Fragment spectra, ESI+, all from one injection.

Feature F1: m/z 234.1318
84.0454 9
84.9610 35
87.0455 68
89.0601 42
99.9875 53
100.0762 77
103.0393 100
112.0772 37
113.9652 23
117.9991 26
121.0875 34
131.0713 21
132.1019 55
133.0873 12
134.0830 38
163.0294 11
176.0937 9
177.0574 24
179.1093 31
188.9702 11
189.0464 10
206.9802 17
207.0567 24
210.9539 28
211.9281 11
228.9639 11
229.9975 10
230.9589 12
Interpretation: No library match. No confident formula. tR 91 s.

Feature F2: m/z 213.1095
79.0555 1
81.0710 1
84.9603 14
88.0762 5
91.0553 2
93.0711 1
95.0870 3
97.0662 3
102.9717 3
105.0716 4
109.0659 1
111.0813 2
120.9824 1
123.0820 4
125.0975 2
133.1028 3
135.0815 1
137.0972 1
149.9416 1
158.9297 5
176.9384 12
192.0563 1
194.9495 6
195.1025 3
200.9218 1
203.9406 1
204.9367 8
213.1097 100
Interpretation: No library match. No confident formula. tR 91 s.

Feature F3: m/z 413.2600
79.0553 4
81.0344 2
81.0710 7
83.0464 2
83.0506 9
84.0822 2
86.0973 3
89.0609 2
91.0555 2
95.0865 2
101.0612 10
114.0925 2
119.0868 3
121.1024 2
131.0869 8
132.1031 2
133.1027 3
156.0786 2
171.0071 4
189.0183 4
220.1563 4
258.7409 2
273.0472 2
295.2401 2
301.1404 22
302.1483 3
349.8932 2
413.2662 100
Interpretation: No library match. No confident formula. Low-mass fragments fit 95.0865 C7H11+, 86.0973 C5H12N+, 81.0344 C5H5O+. tR 93 s.

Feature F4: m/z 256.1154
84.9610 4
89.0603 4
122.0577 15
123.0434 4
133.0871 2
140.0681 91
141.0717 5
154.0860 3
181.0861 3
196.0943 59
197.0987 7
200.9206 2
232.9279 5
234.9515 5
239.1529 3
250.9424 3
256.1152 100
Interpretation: Best ion formula, uncertain: C10H19NNaO5+. Confidence 0.65. tR 93 s.
Fragment ions: 256.1152 C10H19NNaO5+ precursor; 196.0943 C8H15NNaO3+ (C2H4O2 lost); 140.0681 C5H11NNaO2+; 123.0434 C7H7O2+; 122.0577 C5H9NNaO+; 89.0603 C4H9O2+

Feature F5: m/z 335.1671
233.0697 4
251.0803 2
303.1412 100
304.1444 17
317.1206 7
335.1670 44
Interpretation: Best ion formula, uncertain: C13H28NaO8+. Another ion of the same compound would help confirm this. Confidence 0.56. tR 94 s.
Fragment ions: 335.1670 C13H28NaO8+ precursor; 303.1412 C12H24NaO7+ (CH4O lost)

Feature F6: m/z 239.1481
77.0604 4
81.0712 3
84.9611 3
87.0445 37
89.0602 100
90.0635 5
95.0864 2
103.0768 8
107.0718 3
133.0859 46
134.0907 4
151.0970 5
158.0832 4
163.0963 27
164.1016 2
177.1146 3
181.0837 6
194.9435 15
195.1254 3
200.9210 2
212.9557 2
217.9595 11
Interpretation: Tentatively pentaethylene glycol, OCCOCCOCCOCCOCCO or a related isomer (C10H22O6, [M+H]+). Confidence 0.58. tR 95 s.
Possible structures for C10H22O6 [M+H]+ (probability): 0.43 pentaethylene glycol, OCCOCCOCCOCCOCCO; 0.57 none of these
Fragment ions: 163.0963 C7H15O4+ (C3H8O2 lost); 151.0970 C6H15O4+ (C4H8O2 lost); 89.0602 C4H9O2+; 87.0445 C4H7O2+; 77.0604 C3H9O2+

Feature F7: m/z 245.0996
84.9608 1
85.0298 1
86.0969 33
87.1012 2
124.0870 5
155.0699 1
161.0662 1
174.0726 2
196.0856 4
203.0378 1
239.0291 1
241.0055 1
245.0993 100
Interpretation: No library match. No confident formula. Low-mass fragments fit 124.0870 C6H10N3+, 86.0969 C5H12N+. Commonly read as 86.0969 (leucine or isoleucine immonium), though other structures fit. tR 95 s.

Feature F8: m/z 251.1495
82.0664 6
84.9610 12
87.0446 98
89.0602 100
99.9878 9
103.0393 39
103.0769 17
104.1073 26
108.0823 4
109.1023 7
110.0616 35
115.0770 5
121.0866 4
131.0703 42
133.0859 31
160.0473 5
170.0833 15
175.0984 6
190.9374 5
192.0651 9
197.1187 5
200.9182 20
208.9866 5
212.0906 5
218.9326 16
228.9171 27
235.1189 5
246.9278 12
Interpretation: C11H23O6+; most likely C11H22O6 as [M+H]+. No structure assigned. This scan alone may not settle the call. Confidence 0.76. tR 96 s.
Fragment ions: 235.1189 C10H19O6+ (CH4 lost); 131.0703 C6H11O3+; 121.0866 C5H13O3+; 109.1023 C8H13+; 103.0393 C4H7O3+; 89.0602 C4H9O2+; 87.0446 C4H7O2+

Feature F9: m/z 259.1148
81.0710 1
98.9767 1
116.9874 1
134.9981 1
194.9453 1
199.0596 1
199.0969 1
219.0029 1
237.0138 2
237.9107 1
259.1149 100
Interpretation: Best ion formula, uncertain: C10H20NaO6+. tR 97 s.

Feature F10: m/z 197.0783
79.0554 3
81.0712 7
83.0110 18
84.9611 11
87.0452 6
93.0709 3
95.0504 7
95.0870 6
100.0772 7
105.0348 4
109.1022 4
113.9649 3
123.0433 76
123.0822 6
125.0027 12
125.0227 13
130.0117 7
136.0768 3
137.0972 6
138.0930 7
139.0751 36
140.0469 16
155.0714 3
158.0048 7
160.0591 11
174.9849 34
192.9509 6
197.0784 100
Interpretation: Best ion formula, uncertain: C8H14NaO4+. This scan alone may not settle the call. Confidence 0.76. tR 98 s.
Fragment ions: 197.0784 C8H14NaO4+ precursor; 155.0714 C8H11O3+ (H3NaO lost); 139.0751 C8H11O2+ (H3NaO2 lost); 123.0433 C7H7O2+ (CH7NaO2 lost); 93.0709 C7H9+; 87.0452 C4H7O2+; 83.0110 C2H4NaO2+

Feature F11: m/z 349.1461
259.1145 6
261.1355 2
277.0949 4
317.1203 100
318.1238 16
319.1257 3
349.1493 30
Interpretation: C13H26NaO9+; most likely C13H26O9 as [M+Na]+. No structure assigned. This scan alone may not settle the call. Confidence 0.74. tR 98 s.
Fragment ions: 349.1493 C13H26NaO9+ precursor; 317.1203 C12H22NaO8+ (CH4O lost); 259.1145 C10H20NaO6+ (C3H6O3 lost)

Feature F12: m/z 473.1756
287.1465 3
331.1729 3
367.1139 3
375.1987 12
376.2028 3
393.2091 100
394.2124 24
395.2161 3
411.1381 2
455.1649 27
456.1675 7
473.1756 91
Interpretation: C16H35NaO12P+; most likely C16H35O12P as [M+Na]+. No structure assigned. Likely class: Organic phosphoric acids and derivatives. Confidence 0.84. tR 100 s.
Possible structures for C16H35O12P [M+Na]+ (probability): 0.19 O=P(O)(O)OCCOCCOCCOCCOCCOCCOCCOCCO (in silico); 0.81 none of these
Fragment ions: 473.1756 C16H35NaO12P+ precursor; 455.1649 C16H33NaO11P+ (H2O lost); 393.2091 C16H34NaO9+ (HPO3 lost); 375.1987 C16H32NaO8+ (H3PO4 lost)

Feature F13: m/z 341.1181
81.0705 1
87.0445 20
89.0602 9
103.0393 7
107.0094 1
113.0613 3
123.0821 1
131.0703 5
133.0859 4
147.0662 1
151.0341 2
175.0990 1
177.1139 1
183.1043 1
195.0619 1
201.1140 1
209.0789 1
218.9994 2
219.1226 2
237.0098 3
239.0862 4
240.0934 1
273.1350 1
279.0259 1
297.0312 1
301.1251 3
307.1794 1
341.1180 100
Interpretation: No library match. No confident formula. Low-mass fragments fit 103.0393 C4H7O3+, 89.0602 C4H9O2+, 87.0445 C4H7O2+, 81.0705 C6H9+. Commonly read as 89.0602 (polyethylene glycol unit), though other structures fit. tR 100 s.

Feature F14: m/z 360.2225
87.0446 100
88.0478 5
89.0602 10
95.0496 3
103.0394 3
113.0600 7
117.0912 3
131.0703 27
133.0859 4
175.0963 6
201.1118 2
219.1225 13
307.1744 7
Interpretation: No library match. No confident formula. Low-mass fragments fit 113.0600 C6H9O2+, 89.0602 C4H9O2+, 87.0446 C4H7O2+. tR 100 s.

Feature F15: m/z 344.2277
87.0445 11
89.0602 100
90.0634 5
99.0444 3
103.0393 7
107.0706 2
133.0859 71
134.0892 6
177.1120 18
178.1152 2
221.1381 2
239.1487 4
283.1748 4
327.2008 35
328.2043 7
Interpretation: Likely heptaethylene glycol, OCCOCCOCCOCCOCCOCCOCCO (C14H30O8, [M+NH4]+). Likely class: Organooxygen compounds. Confidence 0.82. tR 100 s.
Possible structures for C14H30O8 [M+NH4]+ (probability): 0.82 heptaethylene glycol, OCCOCCOCCOCCOCCOCCOCCO; 0.18 none of these
Fragment ions: 327.2008 C14H31O8+ (NH3 lost); 103.0393 C4H7O3+; 89.0602 C4H9O2+ (piece *CCOCCO); 87.0445 C4H7O2+

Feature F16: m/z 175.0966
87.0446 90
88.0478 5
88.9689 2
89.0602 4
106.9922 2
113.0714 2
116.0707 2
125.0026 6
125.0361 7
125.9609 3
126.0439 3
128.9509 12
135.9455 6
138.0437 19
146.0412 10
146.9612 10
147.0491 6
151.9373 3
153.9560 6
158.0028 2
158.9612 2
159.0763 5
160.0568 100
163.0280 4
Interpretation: C8H15O4+; most likely C8H14O4 as [M+H]+. No structure assigned. Some main peaks are unassigned, so the spectrum may be mixed. tR 102 s.

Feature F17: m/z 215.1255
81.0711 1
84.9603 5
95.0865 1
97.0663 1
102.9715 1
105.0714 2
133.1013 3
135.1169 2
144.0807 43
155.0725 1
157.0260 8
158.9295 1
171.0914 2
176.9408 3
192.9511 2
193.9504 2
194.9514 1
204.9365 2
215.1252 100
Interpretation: Best ion formula, uncertain: C9H20NaO4+. The call may need more than this one scan. tR 103 s.

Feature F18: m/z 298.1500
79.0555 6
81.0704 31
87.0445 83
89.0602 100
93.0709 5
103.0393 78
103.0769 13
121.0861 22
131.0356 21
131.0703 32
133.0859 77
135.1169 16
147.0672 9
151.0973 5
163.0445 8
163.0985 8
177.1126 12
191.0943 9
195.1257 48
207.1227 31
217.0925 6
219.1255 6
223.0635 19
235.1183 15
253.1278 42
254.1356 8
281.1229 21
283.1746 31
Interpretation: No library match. Tentative formulas, best first: C11H24NO8+ (72% of fragment height). Under C11H24NO8+: peaks explained: 281.1229 C11H21O8+, 253.1278 C10H21O7+, 235.1183 C10H19O6+, 207.1227 C9H19O5+, 151.0973 C6H15O4+, 135.1169 C10H15+, 131.0703 C6H11O3+, 121.0861 C5H13O3+, 103.0393 C4H7O3+, 93.0709 C7H9+, 89.0602 C4H9O2+, 87.0445 C4H7O2+, 81.0704 C6H9+. Mass differences fit NH3 to 281.1229, CH3NO to 253.1278. tR 107 s.

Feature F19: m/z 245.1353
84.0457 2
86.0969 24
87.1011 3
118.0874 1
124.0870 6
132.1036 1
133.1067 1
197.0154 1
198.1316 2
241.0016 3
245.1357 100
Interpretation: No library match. No confident formula. tR 107 s.

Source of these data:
Organism or sample type: Homo sapiens
Mass spectrometer: Q Exactive
Preparation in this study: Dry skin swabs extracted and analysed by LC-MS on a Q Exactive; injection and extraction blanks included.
Clinical group: pre rupture
Time: 2 days since placement
Material: skin swab, left hip (dry swab)
Dataset: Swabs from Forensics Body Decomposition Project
